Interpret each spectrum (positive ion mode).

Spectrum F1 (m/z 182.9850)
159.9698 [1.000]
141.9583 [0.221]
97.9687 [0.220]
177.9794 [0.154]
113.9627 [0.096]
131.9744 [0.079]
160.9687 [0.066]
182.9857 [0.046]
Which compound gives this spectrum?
Reads as inorganic or metal-containing ion. Estimated probability 0.80. Eluted at 10.0 min.

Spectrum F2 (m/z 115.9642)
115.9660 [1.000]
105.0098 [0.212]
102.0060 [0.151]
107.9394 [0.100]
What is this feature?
Reads as inorganic or metal-containing ion. This scan alone may not settle the call. Estimated probability 0.72. Eluted at 10.0 min.

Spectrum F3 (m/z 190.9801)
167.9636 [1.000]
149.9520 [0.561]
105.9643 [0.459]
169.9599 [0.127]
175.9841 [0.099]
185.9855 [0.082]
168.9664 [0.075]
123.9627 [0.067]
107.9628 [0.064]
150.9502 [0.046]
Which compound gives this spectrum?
Reads as inorganic or metal-containing ion. Estimated probability 0.80. Eluted at 10.0 min.

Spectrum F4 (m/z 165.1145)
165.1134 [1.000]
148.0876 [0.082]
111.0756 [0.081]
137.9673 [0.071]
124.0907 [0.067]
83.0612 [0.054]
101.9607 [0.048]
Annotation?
Tentative composition C8H13N4+. This scan alone may not settle the call. Eluted at 9.9 min.

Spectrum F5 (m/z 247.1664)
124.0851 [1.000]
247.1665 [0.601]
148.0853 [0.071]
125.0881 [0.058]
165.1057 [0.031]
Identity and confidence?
Tentative composition C12H19N6+. This scan alone may not settle the call. Some main peaks are unassigned, so the spectrum may be mixed. Eluted at 9.9 min.

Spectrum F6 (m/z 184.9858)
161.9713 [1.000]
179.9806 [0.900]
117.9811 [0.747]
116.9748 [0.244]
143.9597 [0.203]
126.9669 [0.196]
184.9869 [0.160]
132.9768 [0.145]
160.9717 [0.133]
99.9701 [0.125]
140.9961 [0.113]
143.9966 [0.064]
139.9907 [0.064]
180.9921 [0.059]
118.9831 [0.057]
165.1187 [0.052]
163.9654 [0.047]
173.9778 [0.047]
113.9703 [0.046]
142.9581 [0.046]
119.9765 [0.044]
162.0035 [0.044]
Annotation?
Reads as inorganic or metal-containing ion. Estimated probability 0.80. Eluted at 10.0 min.

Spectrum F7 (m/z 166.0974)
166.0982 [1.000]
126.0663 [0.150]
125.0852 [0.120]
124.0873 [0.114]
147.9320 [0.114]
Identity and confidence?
Tentative composition C8H12N3O+. Estimated probability 0.60. Eluted at 9.9 min.
Chance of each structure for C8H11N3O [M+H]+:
15% 1-(4-cyclopropyl-5-methyl-1,2,4-triazol-3-yl)ethanone, CC(=O)c1nnc(C)n1C1CC1
85% not listed
Peaks:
124.0873 C6H10N3+ loss of C2H2O
126.0663 C5H8N3O+ loss of C3H4
166.0982 precursor

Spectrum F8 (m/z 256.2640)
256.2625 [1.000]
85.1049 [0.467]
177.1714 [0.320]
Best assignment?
Tentative composition C16H34NO+. This scan alone may not settle the call. Eluted at 9.8 min.

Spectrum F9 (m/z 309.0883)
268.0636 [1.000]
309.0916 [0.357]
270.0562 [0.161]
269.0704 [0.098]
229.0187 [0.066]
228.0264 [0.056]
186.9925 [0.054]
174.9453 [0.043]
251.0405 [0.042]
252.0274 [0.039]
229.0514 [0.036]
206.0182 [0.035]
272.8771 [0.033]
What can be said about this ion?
Tentative composition C17H14ClN4+. Estimated probability 0.69. Eluted at 9.9 min.
Peaks:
268.0636 C15H11ClN3+ loss of C2H3N
309.0916 precursor

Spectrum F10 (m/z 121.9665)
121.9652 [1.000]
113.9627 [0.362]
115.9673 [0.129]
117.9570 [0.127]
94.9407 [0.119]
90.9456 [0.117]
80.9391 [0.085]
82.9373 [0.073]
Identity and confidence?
Reads as inorganic or metal-containing ion. This scan alone may not settle the call. Estimated probability 0.65. Eluted at 10.0 min.

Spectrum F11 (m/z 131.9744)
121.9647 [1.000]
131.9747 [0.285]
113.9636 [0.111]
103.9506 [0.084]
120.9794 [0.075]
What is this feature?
Reads as inorganic or metal-containing ion. Estimated probability 0.80. Eluted at 10.0 min.

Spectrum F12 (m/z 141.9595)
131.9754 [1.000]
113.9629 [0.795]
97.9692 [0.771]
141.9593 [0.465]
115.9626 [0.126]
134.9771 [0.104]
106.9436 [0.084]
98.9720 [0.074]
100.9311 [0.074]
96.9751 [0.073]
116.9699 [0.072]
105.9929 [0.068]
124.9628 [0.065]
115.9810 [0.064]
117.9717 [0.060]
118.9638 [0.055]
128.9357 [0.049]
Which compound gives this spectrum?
Reads as inorganic or metal-containing ion. Estimated probability 0.80. Eluted at 10.0 min.

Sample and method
Sample origin: Homo sapiens
MS platform: maXis
Preparation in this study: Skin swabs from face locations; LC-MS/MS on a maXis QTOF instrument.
This injection: time: day 14, 0 hours after use; treatment: Colgate facial cleanser; material: facial skin swab
Project: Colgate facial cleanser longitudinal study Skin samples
Keywords: Facial cleanser, skin, temporal
